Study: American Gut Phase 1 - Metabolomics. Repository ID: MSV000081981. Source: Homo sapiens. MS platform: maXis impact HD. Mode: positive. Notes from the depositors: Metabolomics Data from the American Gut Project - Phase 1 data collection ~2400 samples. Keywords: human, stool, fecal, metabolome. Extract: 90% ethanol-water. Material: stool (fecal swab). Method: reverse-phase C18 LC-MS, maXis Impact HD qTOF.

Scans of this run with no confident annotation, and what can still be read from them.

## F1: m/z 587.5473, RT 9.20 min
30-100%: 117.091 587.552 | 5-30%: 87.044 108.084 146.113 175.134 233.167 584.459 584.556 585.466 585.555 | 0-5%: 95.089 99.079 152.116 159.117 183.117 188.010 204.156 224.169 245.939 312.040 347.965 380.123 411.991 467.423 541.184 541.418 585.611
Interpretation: Fragments with one fitting formula: 159.117 C12H15+, 87.044 C4H7O2+.

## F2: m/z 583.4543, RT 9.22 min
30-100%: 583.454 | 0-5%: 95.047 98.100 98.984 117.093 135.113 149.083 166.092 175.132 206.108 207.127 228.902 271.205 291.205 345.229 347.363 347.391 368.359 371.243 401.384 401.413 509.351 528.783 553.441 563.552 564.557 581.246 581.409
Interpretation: Neutral losses: CH2O to 553.441. Fragments with one fitting formula: 135.113 C5H15N2O2+.

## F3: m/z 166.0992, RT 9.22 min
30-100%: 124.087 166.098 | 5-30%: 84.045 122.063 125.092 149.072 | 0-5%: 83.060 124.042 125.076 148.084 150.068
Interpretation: Likely formula C8H11N3O ([M+H]+, ion C8H12N3O+).
Ranked candidates for C8H11N3O [M+H]+: N-(2,4-diaminophenyl)acetamide, CC(=O)Nc1ccc(N)cc1N, p=6%; CC(=O)Nc1ccc(C)c(N)n1 (in silico), p=5%; CC(=O)Nc1nc(N)ccc1C (in silico), p=4%; CC(=O)Nc1cc(C)cc(N)n1 (in silico), p=4%; something else, p=81%
Peak assignments: 83.060 C4H7N2+ (loss of C4H5NO); 84.045 C4H6NO+ (loss of C4H6N2); 124.087 C6H10N3+ (loss of C2H2O); 149.072 C8H9N2O+ (loss of NH3); 166.098 C8H12N3O+ (precursor)

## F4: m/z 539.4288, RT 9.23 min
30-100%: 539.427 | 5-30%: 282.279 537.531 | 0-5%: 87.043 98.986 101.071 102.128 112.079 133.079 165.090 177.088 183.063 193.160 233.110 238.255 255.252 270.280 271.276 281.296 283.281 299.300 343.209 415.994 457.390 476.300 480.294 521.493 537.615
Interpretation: Fragments with one fitting formula: 102.128 C6H16N+, 101.071 C4H9N2O+, 87.043 C4H7O2+.

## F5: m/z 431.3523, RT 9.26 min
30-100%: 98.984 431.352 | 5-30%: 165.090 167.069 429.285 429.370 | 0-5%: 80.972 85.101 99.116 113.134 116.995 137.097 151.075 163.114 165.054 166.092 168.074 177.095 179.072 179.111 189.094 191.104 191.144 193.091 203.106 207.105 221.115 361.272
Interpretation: Tentative composition C28H47O3+. A better scan would help confirm this. Some main peaks are unassigned, so the spectrum may be mixed.

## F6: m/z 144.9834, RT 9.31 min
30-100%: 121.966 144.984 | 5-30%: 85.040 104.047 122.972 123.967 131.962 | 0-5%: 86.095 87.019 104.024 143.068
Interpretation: Tentative composition C5H2N2NaS+. A better scan would help confirm this. Some main peaks are unassigned, so the spectrum may be mixed.

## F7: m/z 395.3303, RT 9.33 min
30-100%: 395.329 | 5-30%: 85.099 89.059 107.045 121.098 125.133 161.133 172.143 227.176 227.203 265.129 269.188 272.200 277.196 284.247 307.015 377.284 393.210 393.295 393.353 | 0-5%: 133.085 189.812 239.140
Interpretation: Fragments with one fitting formula: 172.143 C8H18N3O+, 161.133 C12H17+, 125.133 C9H17+, 89.059 C4H9O2+.

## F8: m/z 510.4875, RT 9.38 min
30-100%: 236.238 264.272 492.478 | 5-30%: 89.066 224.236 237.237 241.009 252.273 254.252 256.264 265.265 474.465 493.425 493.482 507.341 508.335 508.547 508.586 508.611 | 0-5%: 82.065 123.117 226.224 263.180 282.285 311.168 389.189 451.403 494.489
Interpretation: A weak lead: Cer 32:1;O2, C32H63NO3, [M+H]+. A better scan would help confirm this.
Peak assignments: 82.065 C5H8N+; 123.117 C9H15+; 224.236 C15H30N+; 236.238 C16H30N+; 256.264 C16H34NO+; 474.465 C32H60NO+ (loss of 2 H2O); 492.478 C32H62NO2+ (loss of H2O)

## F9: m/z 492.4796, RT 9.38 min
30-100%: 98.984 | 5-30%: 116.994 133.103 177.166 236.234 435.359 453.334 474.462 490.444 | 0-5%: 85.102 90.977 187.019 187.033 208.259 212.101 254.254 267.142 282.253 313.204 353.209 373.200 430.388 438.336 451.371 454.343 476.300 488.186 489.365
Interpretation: The ion is C32H62NO2+. A better scan would help confirm this. Some main peaks are unassigned, so the spectrum may be mixed.

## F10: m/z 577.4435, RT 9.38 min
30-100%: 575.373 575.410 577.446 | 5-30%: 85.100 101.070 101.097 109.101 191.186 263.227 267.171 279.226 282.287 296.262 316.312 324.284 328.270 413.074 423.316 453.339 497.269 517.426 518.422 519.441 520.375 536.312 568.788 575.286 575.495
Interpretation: Tentative composition C35H61O6+. A better scan would help confirm this.

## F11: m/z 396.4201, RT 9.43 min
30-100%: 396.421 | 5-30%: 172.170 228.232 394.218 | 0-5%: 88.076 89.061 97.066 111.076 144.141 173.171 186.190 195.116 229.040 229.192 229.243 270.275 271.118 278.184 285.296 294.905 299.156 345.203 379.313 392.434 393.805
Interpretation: Tentative composition C26H54NO+.

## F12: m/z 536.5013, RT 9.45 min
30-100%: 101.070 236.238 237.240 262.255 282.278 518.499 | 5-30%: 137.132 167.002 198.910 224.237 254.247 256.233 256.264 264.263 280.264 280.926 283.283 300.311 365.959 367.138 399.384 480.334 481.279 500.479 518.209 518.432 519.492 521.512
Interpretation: The ion is C34H66NO3+. A better scan would help confirm this.

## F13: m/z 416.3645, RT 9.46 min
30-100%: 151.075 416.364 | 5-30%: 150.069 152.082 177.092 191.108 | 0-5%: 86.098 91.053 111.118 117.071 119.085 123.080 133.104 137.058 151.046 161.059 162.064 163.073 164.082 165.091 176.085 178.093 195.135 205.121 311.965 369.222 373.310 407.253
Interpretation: Formula candidates: C26H46N3O+ 0.18.

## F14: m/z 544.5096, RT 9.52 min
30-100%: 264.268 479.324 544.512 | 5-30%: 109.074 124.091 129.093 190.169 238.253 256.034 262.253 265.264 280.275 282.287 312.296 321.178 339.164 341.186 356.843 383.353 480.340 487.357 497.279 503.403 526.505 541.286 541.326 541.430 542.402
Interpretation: Tentative composition C36H66NO2+.

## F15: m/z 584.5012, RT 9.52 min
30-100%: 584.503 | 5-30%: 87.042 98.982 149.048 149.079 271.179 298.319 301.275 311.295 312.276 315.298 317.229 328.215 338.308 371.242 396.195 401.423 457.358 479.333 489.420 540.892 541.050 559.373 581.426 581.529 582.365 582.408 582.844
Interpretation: The ion is C36H67NNaO3+. This ion alone may not settle the call.

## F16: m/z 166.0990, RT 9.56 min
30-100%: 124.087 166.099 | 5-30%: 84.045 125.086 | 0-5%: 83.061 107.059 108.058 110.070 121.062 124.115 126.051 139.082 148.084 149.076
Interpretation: Neutral losses: C2H2O to 124.087. Fragments with one fitting formula: 84.045 C4H6NO+.

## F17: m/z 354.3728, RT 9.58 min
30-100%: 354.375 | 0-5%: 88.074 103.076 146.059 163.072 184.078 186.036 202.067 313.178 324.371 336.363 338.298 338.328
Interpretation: Tentative composition C23H48NO+. A better scan would help confirm this.

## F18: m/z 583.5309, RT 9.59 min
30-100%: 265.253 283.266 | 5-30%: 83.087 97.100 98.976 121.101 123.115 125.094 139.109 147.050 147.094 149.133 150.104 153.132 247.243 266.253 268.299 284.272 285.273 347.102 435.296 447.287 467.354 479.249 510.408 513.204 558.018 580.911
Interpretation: The ion is C36H71O5+.

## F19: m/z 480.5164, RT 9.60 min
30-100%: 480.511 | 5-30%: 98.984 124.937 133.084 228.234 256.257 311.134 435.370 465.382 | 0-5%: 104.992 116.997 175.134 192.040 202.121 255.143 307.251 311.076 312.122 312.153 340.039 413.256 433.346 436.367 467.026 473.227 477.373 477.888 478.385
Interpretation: Tentative composition C32H66NO+. A better scan would help confirm this.
